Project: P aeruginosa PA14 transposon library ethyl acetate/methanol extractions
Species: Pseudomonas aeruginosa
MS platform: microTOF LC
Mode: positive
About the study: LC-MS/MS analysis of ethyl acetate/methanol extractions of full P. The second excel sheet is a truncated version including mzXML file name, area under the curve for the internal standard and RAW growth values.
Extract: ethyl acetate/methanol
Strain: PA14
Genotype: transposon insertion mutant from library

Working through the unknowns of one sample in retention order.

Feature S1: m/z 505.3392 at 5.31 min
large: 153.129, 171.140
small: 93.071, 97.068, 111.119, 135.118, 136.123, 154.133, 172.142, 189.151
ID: Main product ions: 171.140 C10H19O2+, 135.118 C10H15+. Likely Rha-C10-C10, CCCCCCCC(CC(=O)O)OC(=O)CC(CCCCCCC)OC1OC(C)C(O)C(O)C1O or a close isomer (C26H48O9, [M+H]+). Some main peaks are unassigned, so the spectrum may be mixed.

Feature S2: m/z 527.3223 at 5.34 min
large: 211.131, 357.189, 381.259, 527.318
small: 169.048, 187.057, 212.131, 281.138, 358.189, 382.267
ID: Precursor loses C6H10O4 to 381.259. Fragment formulas: 381.259 C20H38NaO5+, 187.057 C6H12NaO5+. Likely Rha-C10-C10, CCCCCCCC(CC(=O)O)OC(=O)CC(CCCCCCC)OC1OC(C)C(O)C(O)C1O or a close isomer (C26H48O9, [M+Na]+). (p = 0.77).
Candidates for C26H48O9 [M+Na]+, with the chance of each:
77% Rha-C10-C10, CCCCCCCC(CC(=O)O)OC(=O)CC(CCCCCCC)OC1OC(C)C(O)C(O)C1O
23% something else

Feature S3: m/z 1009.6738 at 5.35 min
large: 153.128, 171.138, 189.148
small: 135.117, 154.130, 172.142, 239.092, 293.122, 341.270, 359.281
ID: [2M+H]+ of C26H48O9; a weak lead is Rha-C10-C10, CCCCCCCC(CC(=O)O)OC(=O)CC(CCCCCCC)OC1OC(C)C(O)C(O)C1O or something close to it. Likely class: Fatty Acyls. This ion alone may not settle the call. (p = 0.62)

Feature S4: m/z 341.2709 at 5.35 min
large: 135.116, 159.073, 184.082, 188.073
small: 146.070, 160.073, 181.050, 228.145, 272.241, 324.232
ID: Ion formula probably C20H37O4+. This ion alone may not settle the call. Some main peaks are unassigned, so the spectrum may be mixed.

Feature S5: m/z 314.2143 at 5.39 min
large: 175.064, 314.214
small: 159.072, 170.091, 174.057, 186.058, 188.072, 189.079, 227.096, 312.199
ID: Ion formula probably C20H28NO2+. (p = 0.57).
Candidates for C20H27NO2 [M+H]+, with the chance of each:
14% 1-hydroxy-2-[(Z)-undec-4-enyl]quinolin-4-one, CCCCCCC=CCCCc1cc(=O)c2ccccc2n1O
5% 1-methoxy-3-methyl-2-[(E)-non-2-enyl]quinolin-4-one, CCCCCCC=CCc1c(C)c(=O)c2ccccc2n1OC
81% something else

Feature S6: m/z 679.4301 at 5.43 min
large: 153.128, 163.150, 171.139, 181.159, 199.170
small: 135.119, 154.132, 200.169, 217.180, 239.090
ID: [M+H]+ of C34H62O13; a weak lead is CCCCCCCCCC(CC(=O)OC(CCCCCCC)CC(=O)O)OC1OC(C)C(O)C(O)C1OC1OC(C)C(O)C(O)C1O or something close to it. Likely class: Fatty Acyls. (p = 0.52).
Candidates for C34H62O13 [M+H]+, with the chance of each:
18% CCCCCCCCCC(CC(=O)OC(CCCCCCC)CC(=O)O)OC1OC(C)C(O)C(O)C1OC1OC(C)C(O)C(O)C1O
14% CCCCCCCCCC(CC(=O)O)OC(=O)CC(CCCCCCC)OC1OC(C)C(O)C(O)C1OC1OC(C)C(O)C(O)C1O
68% something else

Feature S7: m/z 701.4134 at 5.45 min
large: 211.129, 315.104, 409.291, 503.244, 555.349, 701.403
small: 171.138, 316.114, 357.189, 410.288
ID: Precursor loses C6H10O4 to 555.349. Likely formula C34H62O13 ([M+Na]+, ion C34H62NaO13+). Likely class: Fatty Acyls. (p = 0.88).
Candidates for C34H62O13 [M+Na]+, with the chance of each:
30% CCCCCCCCCC(CC(=O)O)OC(=O)CC(CCCCCCC)OC1OC(C)C(O)C(O)C1OC1OC(C)C(O)C(O)C1O
70% something else

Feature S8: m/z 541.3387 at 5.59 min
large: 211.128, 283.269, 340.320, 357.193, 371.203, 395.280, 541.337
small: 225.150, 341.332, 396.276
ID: Precursor loses C6H10O4 to 395.280. Ion formula probably C27H50NaO9+. A better scan would help confirm this. (p = 0.76)

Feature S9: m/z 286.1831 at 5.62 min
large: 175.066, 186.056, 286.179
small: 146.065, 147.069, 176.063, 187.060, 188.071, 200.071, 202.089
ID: Fragments: 200.071 C12H10NO2+, 188.071 C11H10NO2+, 186.056 C11H8NO2+. Ion formula probably C18H24NO2+. (p = 0.58).
Candidates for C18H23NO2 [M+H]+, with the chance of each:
21% 1-hydroxy-2-(non-1-en-1-yl)quinolin-4-one, CCCCCCCC=Cc1cc(=O)c2ccccc2n1O
3% 3-(3-cyclohexylpropyl)-4-hydroxy-1H-quinolin-2-one, O=c1[nH]c2ccccc2c(O)c1CCCC1CCCCC1
76% something else

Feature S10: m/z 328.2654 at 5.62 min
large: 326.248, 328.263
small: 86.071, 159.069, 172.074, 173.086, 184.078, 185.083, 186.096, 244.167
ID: Ion formula C22H34NO+; adduct and structure open.

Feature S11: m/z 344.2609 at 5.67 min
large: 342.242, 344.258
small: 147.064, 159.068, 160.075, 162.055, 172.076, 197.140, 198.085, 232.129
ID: Ion formula C22H34NO2+; adduct and structure open. A better scan would help confirm this.

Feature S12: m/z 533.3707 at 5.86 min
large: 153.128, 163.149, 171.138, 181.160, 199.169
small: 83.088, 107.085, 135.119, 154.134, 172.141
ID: Fragment formulas: 199.169 C12H23O2+, 181.160 C12H21O+, 171.138 C10H19O2+, 163.149 C12H19+, 153.128 C10H17O+, 107.085 C8H11+. [M+H]+ of C28H52O9; a weak lead is CCCCCCCCCC(CC(=O)OC(CCCCCCC)CC(=O)O)OC1OC(C)C(O)C(O)C1O or something close to it. (p = 0.52).
Candidates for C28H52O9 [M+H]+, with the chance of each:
26% CCCCCCCCCC(CC(=O)OC(CCCCCCC)CC(=O)O)OC1OC(C)C(O)C(O)C1O
18% CCCCCCCCCC(CC(=O)O)OC(=O)CC(CCCCCCC)OC1OC(C)C(O)C(O)C1O
56% something else

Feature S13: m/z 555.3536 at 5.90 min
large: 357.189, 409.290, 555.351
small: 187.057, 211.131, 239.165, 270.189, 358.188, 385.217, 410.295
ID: Precursor loses C6H10O4 to 409.290. Assigned ions: 409.290 C22H42NaO5+, 385.217 C18H34NaO7+, 239.165 C14H23O3+. [M+Na]+ of C28H52O9; a weak lead is CCCCCCCCCC(CC(=O)O)OC(=O)CC(CCCCCCC)OC1OC(C)C(O)C(O)C1O or something close to it. (p = 0.51).
Candidates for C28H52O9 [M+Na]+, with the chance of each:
41% CCCCCCCCCC(CC(=O)O)OC(=O)CC(CCCCCCC)OC1OC(C)C(O)C(O)C1O
14% CCCCCCCCCC(CC(=O)OC(CCCCCCC)CC(=O)O)OC1OC(C)C(O)C(O)C1O
45% something else

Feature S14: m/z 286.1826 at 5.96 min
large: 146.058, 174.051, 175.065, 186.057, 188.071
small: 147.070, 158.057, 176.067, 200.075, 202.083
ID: Main product ions: 188.071 C11H10NO2+, 186.057 C11H8NO2+, 146.058 C9H8NO+. Likely formula C18H23NO2 ([M+H]+, ion C18H24NO2+).

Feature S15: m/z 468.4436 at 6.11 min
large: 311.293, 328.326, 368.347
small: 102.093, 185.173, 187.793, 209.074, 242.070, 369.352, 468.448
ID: [M+H]+ of C29H57NO3; a weak lead is CCCCCCCCCCCCCCCCCC(=O)OCCN1C(C)(C)CC(O)CC1(C)C or something close to it. (p = 0.66).
Candidates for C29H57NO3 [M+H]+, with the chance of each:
66% CCCCCCCCCCCCCCCCCC(=O)OCCN1C(C)(C)CC(O)CC1(C)C
34% something else

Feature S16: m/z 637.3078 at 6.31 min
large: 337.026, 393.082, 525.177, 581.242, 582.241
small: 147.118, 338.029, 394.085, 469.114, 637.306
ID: Precursor loses C4H8 to 581.242. Ion formula probably C33H51O8P2+. (p = 0.58).
Candidates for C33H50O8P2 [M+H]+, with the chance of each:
47% CC(C)(C)c1ccc(OP2(=O)OCC3(CO2)COP(=O)(Oc2ccc(C(C)(C)C)cc2C(C)(C)C)OC3)c(C(C)(C)C)c1
53% something else

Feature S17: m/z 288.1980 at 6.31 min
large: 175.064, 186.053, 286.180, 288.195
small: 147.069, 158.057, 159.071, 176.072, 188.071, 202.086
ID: Probably not a sample metabolite as such: calcium adduct ion, CaC17H30N+. (p = 0.56)

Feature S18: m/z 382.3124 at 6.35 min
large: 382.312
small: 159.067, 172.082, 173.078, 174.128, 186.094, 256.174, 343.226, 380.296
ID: Ion formula C26H40NO+; adduct and structure open. A better scan would help confirm this.

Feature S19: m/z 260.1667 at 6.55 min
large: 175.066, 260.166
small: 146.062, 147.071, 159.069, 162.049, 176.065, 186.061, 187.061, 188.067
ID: Likely formula C16H21NO2 ([M+H]+, ion C16H22NO2+).

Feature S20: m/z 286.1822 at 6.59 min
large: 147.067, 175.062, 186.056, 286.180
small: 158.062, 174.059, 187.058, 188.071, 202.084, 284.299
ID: Ion formula probably C18H24NO2+. (p = 0.68).
Candidates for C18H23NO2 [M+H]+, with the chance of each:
21% 1-hydroxy-2-(non-1-en-1-yl)quinolin-4-one, CCCCCCCC=Cc1cc(=O)c2ccccc2n1O
7% 1-hydroxy-2-[(E)-non-2-enyl]quinolin-4-one, CCCCCCC=CCc1cc(=O)c2ccccc2n1O
72% something else

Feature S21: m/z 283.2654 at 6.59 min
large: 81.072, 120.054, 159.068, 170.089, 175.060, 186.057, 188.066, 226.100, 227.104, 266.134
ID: Ion formula probably C18H35O2+. A better scan would help confirm this. Some main peaks are unassigned, so the spectrum may be mixed.

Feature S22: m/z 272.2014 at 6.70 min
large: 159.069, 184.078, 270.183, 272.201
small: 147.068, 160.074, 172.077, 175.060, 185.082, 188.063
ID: [M+H]+ of C18H25NO; best candidate, uncertain: 2-Nonylquinolin-4(1h)-One, CCCCCCCCCc1cc(=O)c2ccccc2[nH]1.

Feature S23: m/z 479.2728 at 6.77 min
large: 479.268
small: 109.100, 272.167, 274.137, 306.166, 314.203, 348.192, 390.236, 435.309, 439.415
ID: Ion formula probably C28H41NaO3P+. This ion alone may not settle the call.

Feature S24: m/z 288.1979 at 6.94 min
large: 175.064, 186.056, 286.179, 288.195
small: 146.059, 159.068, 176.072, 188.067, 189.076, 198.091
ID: Probably not a sample metabolite as such: calcium adduct ion, CaC17H30N+. (p = 0.56)

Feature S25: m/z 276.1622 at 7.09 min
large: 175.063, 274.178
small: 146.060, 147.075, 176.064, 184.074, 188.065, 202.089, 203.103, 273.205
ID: Ion formula probably C16H22NO3+. (p = 0.67)

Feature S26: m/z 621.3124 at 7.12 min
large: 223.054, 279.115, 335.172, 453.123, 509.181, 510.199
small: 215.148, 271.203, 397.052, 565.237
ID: Likely formula C33H50O7P2 ([M+H]+, ion C33H51O7P2+). A better scan would help confirm this. (p = 0.85).
Candidates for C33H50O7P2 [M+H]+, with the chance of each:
11% CC(C)(C)c1ccc(OP2OCC3(CO2)COP(=O)(Oc2ccc(C(C)(C)C)cc2C(C)(C)C)OC3)c(C(C)(C)C)c1
89% something else

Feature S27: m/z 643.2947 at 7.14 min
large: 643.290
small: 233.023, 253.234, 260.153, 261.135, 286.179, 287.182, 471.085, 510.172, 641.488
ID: Ion formula C33H50NaO7P2+; adduct and structure open. This ion alone may not settle the call.

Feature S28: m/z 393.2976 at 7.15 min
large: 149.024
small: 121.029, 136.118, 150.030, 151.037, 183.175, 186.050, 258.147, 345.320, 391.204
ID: Likely formula C22H42O4 ([M+Na]+, ion C22H42NaO4+).

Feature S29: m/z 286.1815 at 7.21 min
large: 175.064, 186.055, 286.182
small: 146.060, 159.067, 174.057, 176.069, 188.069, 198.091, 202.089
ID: Probably not a sample metabolite as such: calcium adduct ion, CaC15H29NNa+. (p = 0.79)

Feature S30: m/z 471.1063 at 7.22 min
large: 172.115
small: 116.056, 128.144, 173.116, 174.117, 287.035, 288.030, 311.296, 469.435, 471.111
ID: Ion formula probably C26H16N4NaO4+. This ion alone may not settle the call.

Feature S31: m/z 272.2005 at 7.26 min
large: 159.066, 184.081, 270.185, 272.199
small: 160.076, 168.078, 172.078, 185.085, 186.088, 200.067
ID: Ion formula probably C18H26NO+. A better scan would help confirm this.

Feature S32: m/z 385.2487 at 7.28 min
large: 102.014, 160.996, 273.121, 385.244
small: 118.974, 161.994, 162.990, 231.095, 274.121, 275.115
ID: Main product ions: 273.121 C11H21N4S2+, 118.974 C2H3N2S2+. Likely formula C19H36N4S2 ([M+H]+, ion C19H37N4S2+). (p = 0.71).
Candidates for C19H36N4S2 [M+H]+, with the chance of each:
10% 6-(dioctylamino)-1H-1,3,5-triazine-2,4-dithione, CCCCCCCCN(CCCCCCCC)c1nc(=S)[nH]c(=S)[nH]1
6% 6-[bis(2-ethylhexyl)amino]-1H-1,3,5-triazine-2,4-dithione, CCCCC(CC)CN(CC(CC)CCCC)c1nc(=S)[nH]c(=S)[nH]1
84% something else

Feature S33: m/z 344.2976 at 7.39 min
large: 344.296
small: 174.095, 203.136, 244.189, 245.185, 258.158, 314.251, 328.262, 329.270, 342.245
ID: Ion formula probably C23H38NO+. A better scan would help confirm this. (p = 0.70)

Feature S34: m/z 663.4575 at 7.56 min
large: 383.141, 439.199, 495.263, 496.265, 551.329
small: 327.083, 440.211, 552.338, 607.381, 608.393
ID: Ion formula probably C42H64O4P+. A better scan would help confirm this. (p = 0.69).
Candidates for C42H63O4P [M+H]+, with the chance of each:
18% Tris(2,4-di-tert-butylphenyl)phosphate, CC(C)(C)c1ccc(OP(=O)(Oc2ccc(C(C)(C)C)cc2C(C)(C)C)Oc2ccc(C(C)(C)C)cc2C(C)(C)C)c(C(C)(C)C)c1
3% tris(2,6-ditert-butylphenyl) phosphate, CC(C)(C)c1cccc(C(C)(C)C)c1OP(=O)(Oc1c(C(C)(C)C)cccc1C(C)(C)C)Oc1c(C(C)(C)C)cccc1C(C)(C)C
3% tris(2,5-ditert-butylphenyl) phosphate, CC(C)(C)c1ccc(C(C)(C)C)c(OP(=O)(Oc2cc(C(C)(C)C)ccc2C(C)(C)C)Oc2cc(C(C)(C)C)ccc2C(C)(C)C)c1
76% something else
